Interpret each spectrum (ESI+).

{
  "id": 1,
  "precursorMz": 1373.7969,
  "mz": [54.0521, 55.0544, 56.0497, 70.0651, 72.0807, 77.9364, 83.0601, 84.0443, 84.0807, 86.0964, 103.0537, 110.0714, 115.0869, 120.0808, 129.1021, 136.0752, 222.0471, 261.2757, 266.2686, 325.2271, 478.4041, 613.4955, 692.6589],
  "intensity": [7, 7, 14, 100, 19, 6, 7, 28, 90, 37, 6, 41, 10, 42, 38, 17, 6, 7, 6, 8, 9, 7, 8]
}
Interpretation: Small ions: 129.1021 C6H13N2O+, 120.0808 C8H10N+, 115.0869 C5H11N2O+, 110.0714 C5H8N3+, 103.0537 C8H7+, 86.0964 C5H12N+, 84.0807 C5H10N+, 84.0443 C4H6NO+, 83.0601 C4H7N2+, 72.0807 C4H10N+, 70.0651 C4H8N+, 56.0497 C3H6N+, 55.0544 C4H7+. Possible markers: 120.0808 (phenylalanine immonium), 110.0714 (histidine immonium), 86.0964 (leucine or isoleucine immonium). RT = 6.2 min

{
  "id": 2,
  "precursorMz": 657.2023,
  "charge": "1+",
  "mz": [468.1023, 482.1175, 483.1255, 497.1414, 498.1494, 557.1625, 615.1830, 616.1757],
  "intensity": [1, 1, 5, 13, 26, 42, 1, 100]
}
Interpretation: Tentative formulas, best first: C42H29N2O6+ (score 0.18, explains 96%). RT = 6.2 min

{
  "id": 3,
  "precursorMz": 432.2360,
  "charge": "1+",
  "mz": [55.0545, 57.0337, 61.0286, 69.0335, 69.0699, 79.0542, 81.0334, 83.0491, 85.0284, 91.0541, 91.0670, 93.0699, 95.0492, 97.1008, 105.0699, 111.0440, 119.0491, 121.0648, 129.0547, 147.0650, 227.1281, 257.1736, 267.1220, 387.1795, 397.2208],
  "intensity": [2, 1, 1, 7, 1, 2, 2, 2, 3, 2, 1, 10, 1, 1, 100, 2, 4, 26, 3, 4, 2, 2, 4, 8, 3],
  "label": ["", "", "", "C4H5O+", "", "", "", "", "", "", "", "C7H9+", "", "", "C8H9+", "", "", "C8H9O+", "", "C6H11O4+", "", "", "C14H19O5+", "C22H27O6+ (loss of C2H7N)", ""]
}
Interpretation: Tentative composition C24H34NO6+. RT = 6.2 min

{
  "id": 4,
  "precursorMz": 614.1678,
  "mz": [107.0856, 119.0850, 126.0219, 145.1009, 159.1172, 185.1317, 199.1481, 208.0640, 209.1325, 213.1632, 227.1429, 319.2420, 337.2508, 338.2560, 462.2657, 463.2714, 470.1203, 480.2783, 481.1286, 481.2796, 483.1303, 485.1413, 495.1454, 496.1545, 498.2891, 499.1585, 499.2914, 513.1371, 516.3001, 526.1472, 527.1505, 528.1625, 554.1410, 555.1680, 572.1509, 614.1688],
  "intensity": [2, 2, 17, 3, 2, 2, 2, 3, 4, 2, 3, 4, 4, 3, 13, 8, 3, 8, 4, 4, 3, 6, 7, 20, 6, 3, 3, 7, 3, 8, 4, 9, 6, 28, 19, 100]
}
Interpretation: Small ions: 159.1172 C12H15+, 145.1009 C11H13+, 119.0850 C9H11+, 107.0856 C8H11+. RT = 6.2 min

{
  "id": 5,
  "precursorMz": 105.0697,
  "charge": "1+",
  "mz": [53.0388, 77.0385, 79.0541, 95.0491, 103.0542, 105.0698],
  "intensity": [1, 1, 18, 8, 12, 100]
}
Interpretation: The ion is C8H9+. RT = 6.2 min

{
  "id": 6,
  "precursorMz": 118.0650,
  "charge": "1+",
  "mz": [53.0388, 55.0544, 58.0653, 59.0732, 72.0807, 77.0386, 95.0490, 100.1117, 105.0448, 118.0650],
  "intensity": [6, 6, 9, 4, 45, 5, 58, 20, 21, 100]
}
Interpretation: The ion is C8H8N+. RT = 6.2 min

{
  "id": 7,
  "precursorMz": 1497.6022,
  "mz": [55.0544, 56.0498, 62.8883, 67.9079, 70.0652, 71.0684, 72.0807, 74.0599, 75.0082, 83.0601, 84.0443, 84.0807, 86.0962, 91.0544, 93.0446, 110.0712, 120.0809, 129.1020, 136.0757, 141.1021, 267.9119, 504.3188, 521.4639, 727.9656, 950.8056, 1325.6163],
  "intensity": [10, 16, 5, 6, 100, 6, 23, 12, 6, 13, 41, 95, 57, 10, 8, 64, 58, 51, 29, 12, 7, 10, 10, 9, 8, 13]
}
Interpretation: Small ions: 141.1021 C7H13N2O+, 136.0757 C8H10NO+, 129.1020 C6H13N2O+, 120.0809 C8H10N+, 110.0712 C5H8N3+, 93.0446 C5H5N2+, 91.0544 C7H7+, 86.0962 C5H12N+, 84.0807 C5H10N+, 84.0443 C4H6NO+, 83.0601 C4H7N2+, 75.0082 C2H3O3+, 74.0599 C3H8NO+, 72.0807 C4H10N+, 70.0652 C4H8N+, 56.0498 C3H6N+, 55.0544 C4H7+. Possible markers: 136.0757 (tyrosine immonium), 120.0809 (phenylalanine immonium), 110.0712 (histidine immonium). RT = 6.3 min

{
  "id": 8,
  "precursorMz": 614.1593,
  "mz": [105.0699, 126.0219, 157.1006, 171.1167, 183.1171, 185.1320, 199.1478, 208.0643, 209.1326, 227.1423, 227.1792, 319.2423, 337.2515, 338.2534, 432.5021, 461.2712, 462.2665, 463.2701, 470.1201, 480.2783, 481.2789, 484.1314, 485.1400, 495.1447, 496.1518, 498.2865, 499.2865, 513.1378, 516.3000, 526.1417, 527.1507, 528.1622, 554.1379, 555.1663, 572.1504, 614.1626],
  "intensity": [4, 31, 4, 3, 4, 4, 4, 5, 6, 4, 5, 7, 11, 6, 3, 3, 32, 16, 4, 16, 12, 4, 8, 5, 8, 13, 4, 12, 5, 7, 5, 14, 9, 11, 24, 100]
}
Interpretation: Precursor loses C2H2O to 572.1504, C2H4O2 to 554.1379. Small ions: 171.1167 C13H15+, 157.1006 C12H13+, 105.0699 C8H9+. RT = 6.3 min

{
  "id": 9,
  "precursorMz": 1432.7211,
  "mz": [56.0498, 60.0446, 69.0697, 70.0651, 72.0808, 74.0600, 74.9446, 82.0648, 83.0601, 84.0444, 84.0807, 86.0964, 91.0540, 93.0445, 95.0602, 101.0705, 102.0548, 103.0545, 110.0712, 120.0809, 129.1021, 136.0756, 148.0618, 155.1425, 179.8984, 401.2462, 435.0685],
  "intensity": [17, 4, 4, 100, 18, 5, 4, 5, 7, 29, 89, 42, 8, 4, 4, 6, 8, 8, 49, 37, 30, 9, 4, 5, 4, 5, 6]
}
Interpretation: Small ions: 136.0756 C8H10NO+, 129.1021 C6H13N2O+, 120.0809 C8H10N+, 110.0712 C5H8N3+, 103.0545 C8H7+, 102.0548 C4H8NO2+, 101.0705 C4H9N2O+, 91.0540 C7H7+, 86.0964 C5H12N+, 84.0807 C5H10N+, 84.0444 C4H6NO+, 83.0601 C4H7N2+, 82.0648 C5H8N+, 74.0600 C3H8NO+, 72.0808 C4H10N+, 70.0651 C4H8N+, 56.0498 C3H6N+. Possible markers: 120.0809 (phenylalanine immonium), 110.0712 (histidine immonium), 86.0964 (leucine or isoleucine immonium). RT = 6.3 min

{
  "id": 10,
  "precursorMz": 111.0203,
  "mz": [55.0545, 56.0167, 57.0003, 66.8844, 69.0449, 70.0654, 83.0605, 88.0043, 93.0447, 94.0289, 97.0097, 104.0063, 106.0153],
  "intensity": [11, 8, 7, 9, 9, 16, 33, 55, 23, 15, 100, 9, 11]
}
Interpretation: Unknown. RT = 6.3 min

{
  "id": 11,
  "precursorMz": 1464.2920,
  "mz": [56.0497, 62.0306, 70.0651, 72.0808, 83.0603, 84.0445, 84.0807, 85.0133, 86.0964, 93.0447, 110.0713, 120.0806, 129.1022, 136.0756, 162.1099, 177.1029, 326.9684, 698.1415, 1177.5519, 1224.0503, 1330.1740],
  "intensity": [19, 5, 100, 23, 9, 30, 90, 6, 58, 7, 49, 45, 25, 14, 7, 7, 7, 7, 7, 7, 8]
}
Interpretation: Small ions: 136.0756 C8H10NO+, 129.1022 C6H13N2O+, 120.0806 C8H10N+, 110.0713 C5H8N3+, 93.0447 C5H5N2+, 86.0964 C5H12N+, 84.0807 C5H10N+, 84.0445 C4H6NO+, 83.0603 C4H7N2+, 72.0808 C4H10N+, 70.0651 C4H8N+, 56.0497 C3H6N+. Possible markers: 120.0806 (phenylalanine immonium), 110.0713 (histidine immonium), 86.0964 (leucine or isoleucine immonium). RT = 6.3 min

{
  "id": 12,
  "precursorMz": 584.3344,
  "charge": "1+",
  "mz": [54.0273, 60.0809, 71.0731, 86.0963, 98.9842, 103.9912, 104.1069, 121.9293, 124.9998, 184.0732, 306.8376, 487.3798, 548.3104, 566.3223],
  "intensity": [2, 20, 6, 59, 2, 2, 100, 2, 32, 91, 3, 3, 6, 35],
  "label": ["", "C3H10N+", "", "C5H12N+", "", "", "C5H14NO+", "", "C2H6O4P+", "C5H15NO4P+", "", "", "", "C30H49NO7P+ (loss of H2O)"]
}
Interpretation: A weak lead: LPC 22:6;O, C30H50NO8P, [M+H]+. RT = 6.4 min

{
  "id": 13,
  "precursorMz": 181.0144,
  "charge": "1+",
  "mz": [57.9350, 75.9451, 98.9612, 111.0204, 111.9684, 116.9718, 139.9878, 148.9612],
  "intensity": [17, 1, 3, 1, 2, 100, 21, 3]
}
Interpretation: Likely inorganic or metal-containing ion. RT = 6.4 min

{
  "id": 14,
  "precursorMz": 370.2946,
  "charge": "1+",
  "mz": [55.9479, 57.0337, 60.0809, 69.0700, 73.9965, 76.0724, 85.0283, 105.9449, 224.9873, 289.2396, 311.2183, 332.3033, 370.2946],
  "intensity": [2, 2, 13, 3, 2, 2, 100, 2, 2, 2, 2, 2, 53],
  "label": ["", "", "C3H10N+", "", "", "", "C4H5O2+", "", "", "", "", "", "C21H40NO4+ (precursor)"]
}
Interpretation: C21H40NO4+; most likely C21H40NO4 as [M]+. No structure assigned. RT = 6.4 min

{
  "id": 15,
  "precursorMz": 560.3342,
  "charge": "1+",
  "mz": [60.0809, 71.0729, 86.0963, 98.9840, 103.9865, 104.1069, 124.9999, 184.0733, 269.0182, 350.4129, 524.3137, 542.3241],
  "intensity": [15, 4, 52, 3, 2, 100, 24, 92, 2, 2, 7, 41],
  "label": ["C3H10N+", "", "C5H12N+", "", "", "C5H14NO+", "C2H6O4P+", "C5H15NO4P+", "", "", "C28H47NO6P+ (loss of 2 H2O)", "C28H49NO7P+ (loss of H2O)"]
}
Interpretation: C28H51NO8P+; most likely C28H50NO8P as [M+H]+. No structure assigned. Likely class: Glycerophospholipids. RT = 6.4 min

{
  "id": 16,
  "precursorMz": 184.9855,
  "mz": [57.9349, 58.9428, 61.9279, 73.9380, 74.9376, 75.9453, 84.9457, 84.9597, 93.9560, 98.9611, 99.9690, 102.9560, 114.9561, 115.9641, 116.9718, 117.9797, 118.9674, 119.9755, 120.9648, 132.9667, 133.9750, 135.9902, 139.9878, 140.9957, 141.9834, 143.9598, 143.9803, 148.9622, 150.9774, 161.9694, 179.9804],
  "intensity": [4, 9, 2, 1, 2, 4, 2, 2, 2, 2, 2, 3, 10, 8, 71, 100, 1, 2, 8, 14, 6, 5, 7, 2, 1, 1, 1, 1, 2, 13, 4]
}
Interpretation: Likely inorganic or metal-containing ion. RT = 6.4 min

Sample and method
Sample origin: Mus musculus
MS platform: Q Exactive
Material: blood serum
Extract: 70% methanol
Dataset: BAAT knockout mouse metabolome
Repository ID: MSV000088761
